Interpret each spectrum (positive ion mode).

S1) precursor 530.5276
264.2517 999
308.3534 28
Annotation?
Best ion formula, uncertain: C36H68NO+. A better scan would help confirm this. Much of the strong signal is not assigned to this ion. RT 3502 s.

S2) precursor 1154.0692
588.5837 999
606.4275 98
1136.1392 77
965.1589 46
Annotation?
Best ion formula, uncertain: C72H142N2NaO6+. Another ion of the same compound would help confirm this. Much of the strong signal is not assigned to this ion. RT 3505 s.

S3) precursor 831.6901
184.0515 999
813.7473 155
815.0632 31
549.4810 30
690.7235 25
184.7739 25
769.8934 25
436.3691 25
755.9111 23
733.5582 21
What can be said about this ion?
Tentatively the lipid SM 42:1;O3 (C47H95N2O7P, [M+H]+). A better scan would help confirm this. RT 3510 s.

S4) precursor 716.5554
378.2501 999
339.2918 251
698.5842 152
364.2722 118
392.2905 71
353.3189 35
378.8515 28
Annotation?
Ion formula C40H79NO7P+; adduct and structure open. A better scan would help confirm this. RT 3513 s.

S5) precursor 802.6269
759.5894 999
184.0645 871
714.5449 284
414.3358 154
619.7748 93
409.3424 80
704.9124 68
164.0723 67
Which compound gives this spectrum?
Ion C45H89NO8P+, likely [M+H]+ of C45H88NO8P; structure open. A better scan would help confirm this. RT 3513 s.
Peak assignments: 759.5894: C43H84O8P+ (loss of C2H5N) | 714.5449: C40H77NO7P+ (loss of C5H12O) | 414.3358: C27H44NO2+ | 409.3424: C22H50O4P+

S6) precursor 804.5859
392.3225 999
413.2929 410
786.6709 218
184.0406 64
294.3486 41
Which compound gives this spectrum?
Best ion formula, uncertain: C47H83NO7P+. A better scan would help confirm this. RT 3517 s.

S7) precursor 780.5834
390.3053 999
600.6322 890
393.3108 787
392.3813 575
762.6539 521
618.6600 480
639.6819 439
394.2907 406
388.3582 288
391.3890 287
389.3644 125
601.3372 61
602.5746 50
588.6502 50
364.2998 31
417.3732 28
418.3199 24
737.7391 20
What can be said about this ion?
Best ion formula, uncertain: C45H83NO7P+. A better scan would help confirm this. Much of the strong signal is not assigned to this ion. RT 3519 s.

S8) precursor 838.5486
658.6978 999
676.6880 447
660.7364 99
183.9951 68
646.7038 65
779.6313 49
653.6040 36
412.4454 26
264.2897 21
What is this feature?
Best ion formula, uncertain: C46H79NO10P+. The selected precursor is its M+2 isotope peak. RT 3523 s.

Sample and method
Organism or sample type: Mus musculus
Instrument: LTQ Orbitrap Velos
Strain: C57BL/6J
Material: brain cortex
Extract: MPLEx chloroform/methanol, lipid phase
Treatment: West Nile virus E218A mutant
Time: 4 days
Method: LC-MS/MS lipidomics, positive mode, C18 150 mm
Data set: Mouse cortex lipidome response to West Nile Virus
Tags: omics, lipidomics, WNV
